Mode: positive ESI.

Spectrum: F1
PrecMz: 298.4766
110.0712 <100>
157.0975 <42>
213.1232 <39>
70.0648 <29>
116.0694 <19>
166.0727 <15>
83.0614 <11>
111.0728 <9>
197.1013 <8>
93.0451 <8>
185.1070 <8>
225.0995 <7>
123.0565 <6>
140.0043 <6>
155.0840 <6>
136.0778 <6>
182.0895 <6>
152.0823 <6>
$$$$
By mass alone: 83.0614 C4H7N2+, 70.0648 C4H8N+. tR 0.8 min.

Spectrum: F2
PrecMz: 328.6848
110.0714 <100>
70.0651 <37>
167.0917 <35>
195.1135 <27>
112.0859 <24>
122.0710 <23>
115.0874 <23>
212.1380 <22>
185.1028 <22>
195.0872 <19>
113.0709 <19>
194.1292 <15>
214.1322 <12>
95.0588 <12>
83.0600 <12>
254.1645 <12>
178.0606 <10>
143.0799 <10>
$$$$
By mass alone: 115.0874 C5H11N2O+, 70.0651 C4H8N+. tR 2.2 min.

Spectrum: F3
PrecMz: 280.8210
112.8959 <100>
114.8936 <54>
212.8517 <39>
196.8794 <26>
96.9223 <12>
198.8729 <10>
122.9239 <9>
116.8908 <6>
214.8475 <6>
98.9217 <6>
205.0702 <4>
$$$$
Likely inorganic or metal-containing ion. (p = 0.80). tR 0.2 min.

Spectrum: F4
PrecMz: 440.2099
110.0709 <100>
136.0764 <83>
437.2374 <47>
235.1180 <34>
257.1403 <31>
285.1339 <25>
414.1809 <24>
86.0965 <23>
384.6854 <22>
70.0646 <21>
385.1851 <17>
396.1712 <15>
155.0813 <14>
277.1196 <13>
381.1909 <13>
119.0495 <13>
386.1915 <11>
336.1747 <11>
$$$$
By mass alone: 86.0965 C5H12N+, 70.0646 C4H8N+. tR 4.1 min.

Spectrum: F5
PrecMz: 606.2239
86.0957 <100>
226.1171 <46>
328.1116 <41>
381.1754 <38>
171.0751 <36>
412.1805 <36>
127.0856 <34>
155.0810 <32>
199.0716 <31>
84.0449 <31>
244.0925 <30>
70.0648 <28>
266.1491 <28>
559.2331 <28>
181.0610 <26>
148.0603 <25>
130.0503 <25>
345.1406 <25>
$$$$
By mass alone: 86.0957 C5H12N+, 84.0449 C4H6NO+, 70.0648 C4H8N+. tR 2.9 min.

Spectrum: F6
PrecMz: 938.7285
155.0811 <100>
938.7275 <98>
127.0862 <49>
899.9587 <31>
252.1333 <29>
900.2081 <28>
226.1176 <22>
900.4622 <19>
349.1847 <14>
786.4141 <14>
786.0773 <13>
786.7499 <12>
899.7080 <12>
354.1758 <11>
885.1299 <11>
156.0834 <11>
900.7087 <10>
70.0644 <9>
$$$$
By mass alone: 70.0644 C4H8N+. tR 2.9 min.

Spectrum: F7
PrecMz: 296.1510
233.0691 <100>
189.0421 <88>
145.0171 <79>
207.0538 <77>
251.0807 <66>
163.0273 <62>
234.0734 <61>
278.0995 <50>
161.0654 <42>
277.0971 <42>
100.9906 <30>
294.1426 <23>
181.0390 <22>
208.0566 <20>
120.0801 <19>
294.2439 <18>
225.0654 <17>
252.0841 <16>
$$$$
Tentative formulas, best first: C15H22NO5+ 0.15. tR 3.5 min.

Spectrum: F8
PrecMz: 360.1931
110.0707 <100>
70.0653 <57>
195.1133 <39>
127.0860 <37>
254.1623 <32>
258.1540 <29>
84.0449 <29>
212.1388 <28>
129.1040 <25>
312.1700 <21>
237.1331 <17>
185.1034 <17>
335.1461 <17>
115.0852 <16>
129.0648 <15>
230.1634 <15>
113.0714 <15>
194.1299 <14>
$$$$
By mass alone: 115.0852 C5H11N2O+, 113.0714 C5H9N2O+, 84.0449 C4H6NO+, 70.0653 C4H8N+. tR 2.3 min.

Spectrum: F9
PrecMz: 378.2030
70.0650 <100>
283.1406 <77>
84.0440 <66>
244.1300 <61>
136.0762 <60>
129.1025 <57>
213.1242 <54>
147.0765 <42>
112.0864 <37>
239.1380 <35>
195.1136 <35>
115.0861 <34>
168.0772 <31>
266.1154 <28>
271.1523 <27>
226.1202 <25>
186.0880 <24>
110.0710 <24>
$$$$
By mass alone: 115.0861 C5H11N2O+, 70.0650 C4H8N+. Tentative formulas, best first: C19H28N3O5+ 0.14. tR 2.3 min.

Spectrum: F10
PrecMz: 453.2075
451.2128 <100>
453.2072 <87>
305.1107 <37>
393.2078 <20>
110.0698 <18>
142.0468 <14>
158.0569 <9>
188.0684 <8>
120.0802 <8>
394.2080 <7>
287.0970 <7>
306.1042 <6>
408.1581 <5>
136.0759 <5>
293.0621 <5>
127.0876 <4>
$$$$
Tentative composition C18H38KO10+. This ion alone may not settle the call. tR 3.2 min.

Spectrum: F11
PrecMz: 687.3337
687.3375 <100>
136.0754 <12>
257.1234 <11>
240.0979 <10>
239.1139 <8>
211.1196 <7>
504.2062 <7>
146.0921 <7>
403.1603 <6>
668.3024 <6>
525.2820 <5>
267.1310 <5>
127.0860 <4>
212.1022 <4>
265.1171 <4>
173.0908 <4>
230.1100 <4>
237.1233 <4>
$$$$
Neutral losses: C6H10O5 to 525.2820. tR 3.2 min.

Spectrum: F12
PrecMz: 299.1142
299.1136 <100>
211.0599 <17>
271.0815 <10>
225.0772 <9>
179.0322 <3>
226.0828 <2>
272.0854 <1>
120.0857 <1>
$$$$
Neutral losses: C2H4 to 271.0815. Tentative formulas, best first: C14H19O7+ 0.52; C15H15N4O3+ 0.37. If right, neutral C14H18O7, [M+H]+. Assuming C14H19O7+: fragments: 271.0815 C12H15O7+, 225.0772 C11H13O5+, 211.0599 C10H11O5+, 179.0322 C9H7O4+. tR 4.4 min.

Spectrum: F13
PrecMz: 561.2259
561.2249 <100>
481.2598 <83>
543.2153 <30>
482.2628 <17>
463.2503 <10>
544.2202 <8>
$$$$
Ion C20H43NaO14P+, likely [M+Na]+ of C20H43O14P; structure open. (p = 0.81). tR 3.0 min.
Ranked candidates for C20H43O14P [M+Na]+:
O=P(O)(O)OCCOCCOCCOCCOCCOCCOCCOCCOCCOCCO (in silico) (0.16)
not listed (0.84)
Fragment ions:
463.2503 C20H40NaO10+
481.2598 C20H42NaO11+
543.2153 C20H41NaO13P+
561.2249 C20H43NaO14P+ precursor

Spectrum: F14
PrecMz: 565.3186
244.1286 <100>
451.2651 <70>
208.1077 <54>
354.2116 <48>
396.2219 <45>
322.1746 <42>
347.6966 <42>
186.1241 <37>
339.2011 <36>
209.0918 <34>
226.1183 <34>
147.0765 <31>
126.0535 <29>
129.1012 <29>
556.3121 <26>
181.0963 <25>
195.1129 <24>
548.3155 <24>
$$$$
Unassigned. tR 2.8 min.

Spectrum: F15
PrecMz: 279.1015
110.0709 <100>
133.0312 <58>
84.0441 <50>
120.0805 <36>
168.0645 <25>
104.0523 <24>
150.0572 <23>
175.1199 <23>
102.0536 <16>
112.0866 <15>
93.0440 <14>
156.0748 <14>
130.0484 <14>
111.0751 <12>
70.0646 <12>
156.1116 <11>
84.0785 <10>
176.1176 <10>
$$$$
[M+H]+ of C10H18N2O5S; a weak lead is gamma-Glutamylmethionine, CSCCC(NC(=O)CCC(N)C(=O)O)C(=O)O or something close to it. Class: Carboxylic acids and derivatives. (p = 0.56). tR 0.6 min.
Ranked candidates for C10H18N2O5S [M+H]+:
gamma-Glutamylmethionine, CSCCC(NC(=O)CCC(N)C(=O)O)C(=O)O (0.47)
not listed (0.53)
Fragment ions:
70.0646 C4H8N+
84.0441 C4H6NO+
93.0440 C5H5N2+
102.0536 C4H8NO2+
104.0523 C4H10NS+
120.0805 C8H10N+
130.0484 C5H8NO3+
133.0312 C5H9O2S+
150.0572 C5H12NO2S+
168.0645 C8H10NO3+

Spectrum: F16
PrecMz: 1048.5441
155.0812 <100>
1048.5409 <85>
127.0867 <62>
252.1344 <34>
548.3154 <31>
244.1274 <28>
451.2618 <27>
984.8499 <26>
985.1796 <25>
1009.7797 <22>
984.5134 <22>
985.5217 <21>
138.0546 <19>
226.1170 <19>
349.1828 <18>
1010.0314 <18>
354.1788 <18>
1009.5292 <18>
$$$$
No confident match or formula. tR 3.0 min.

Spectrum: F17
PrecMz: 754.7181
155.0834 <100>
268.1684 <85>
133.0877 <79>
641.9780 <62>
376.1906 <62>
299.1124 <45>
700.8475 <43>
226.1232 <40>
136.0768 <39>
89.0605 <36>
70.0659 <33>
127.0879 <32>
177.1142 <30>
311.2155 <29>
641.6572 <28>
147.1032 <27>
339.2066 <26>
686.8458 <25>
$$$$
By mass alone: 127.0879 C6H11N2O+, 89.0605 C4H9O2+, 70.0659 C4H8N+. tR 4.4 min.

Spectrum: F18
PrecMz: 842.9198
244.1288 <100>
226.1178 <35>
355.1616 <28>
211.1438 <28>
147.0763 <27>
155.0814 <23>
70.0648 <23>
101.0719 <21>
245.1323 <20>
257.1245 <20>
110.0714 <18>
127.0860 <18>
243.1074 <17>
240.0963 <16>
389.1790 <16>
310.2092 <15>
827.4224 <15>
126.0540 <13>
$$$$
By mass alone: 101.0719 C4H9N2O+, 70.0648 C4H8N+. tR 3.5 min.

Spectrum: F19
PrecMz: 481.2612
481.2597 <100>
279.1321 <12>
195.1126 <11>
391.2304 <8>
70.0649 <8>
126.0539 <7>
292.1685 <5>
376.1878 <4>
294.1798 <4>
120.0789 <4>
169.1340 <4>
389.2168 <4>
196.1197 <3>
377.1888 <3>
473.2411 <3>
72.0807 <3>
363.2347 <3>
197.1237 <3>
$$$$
By mass alone: 72.0807 C4H10N+, 70.0649 C4H8N+. tR 3.4 min.

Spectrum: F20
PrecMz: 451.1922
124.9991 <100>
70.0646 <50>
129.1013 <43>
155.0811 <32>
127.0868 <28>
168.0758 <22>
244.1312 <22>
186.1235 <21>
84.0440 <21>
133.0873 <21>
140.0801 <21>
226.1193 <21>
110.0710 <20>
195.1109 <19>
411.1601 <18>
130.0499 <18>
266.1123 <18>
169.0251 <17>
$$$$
Neutral losses: C12H20O10 to 127.0868. By mass alone: 70.0646 C4H8N+. tR 2.7 min.

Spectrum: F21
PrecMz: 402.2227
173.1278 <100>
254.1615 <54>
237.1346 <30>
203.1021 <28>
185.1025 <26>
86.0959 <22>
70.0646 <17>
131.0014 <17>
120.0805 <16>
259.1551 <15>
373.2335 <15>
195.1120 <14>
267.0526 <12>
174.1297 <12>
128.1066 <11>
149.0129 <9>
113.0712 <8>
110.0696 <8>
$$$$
By mass alone: 113.0712 C5H9N2O+, 86.0959 C5H12N+, 70.0646 C4H8N+. tR 3.3 min.

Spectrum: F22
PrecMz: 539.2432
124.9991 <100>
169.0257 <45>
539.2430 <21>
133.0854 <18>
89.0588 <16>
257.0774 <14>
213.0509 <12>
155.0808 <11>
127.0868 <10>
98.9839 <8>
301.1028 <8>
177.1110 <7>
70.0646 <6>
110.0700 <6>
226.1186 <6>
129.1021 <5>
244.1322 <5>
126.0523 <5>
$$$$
Ion C20H44O14P+, likely [M+H]+ of C20H43O14P; structure open. Class: Organic phosphoric acids and derivatives. (p = 0.89). tR 3.0 min.
Ranked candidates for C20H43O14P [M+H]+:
O=P(O)(O)OCCOCCOCCOCCOCCOCCOCCOCCOCCOCCO (in silico) (0.09)
O=P(O)(OCCOCCOCCOCCOCCO)OCCOCCOCCOCCOCCO (in silico) (0.08)
not listed (0.83)
Fragment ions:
89.0588 C4H9O2+
98.9839 H4O4P+
124.9991 C2H6O4P+
133.0854 C6H13O3+
169.0257 C4H10O5P+
177.1110 C8H17O4+
213.0509 C6H14O6P+
257.0774 C8H18O7P+
301.1028 C10H22O8P+
539.2430 C20H44O14P+ precursor

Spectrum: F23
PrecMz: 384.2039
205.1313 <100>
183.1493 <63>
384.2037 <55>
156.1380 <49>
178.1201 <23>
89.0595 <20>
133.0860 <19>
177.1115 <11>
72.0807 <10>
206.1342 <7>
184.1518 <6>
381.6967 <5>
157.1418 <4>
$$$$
By mass alone: 89.0595 C4H9O2+, 72.0807 C4H10N+. tR 3.8 min.

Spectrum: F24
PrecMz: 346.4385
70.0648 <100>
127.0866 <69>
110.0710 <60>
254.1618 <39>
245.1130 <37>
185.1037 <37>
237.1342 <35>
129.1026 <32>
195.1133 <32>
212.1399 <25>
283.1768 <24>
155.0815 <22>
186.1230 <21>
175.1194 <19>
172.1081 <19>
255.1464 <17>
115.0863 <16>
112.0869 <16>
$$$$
By mass alone: 115.0863 C5H11N2O+, 70.0648 C4H8N+. tR 2.3 min.

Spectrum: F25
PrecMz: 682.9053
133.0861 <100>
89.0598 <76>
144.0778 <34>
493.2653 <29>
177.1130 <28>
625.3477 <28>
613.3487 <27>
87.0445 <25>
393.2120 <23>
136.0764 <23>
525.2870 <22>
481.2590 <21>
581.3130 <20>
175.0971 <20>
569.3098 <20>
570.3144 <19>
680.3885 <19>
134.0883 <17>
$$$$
By mass alone: 89.0598 C4H9O2+, 87.0445 C4H7O2+. tR 4.2 min.

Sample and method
Organism: Homo sapiens
MS platform: maXis
Treatment: after tooth brushing
Time: time point 2
Extract: methanol
Material: saliva
Dataset: SEED - Saliva Metabolomics
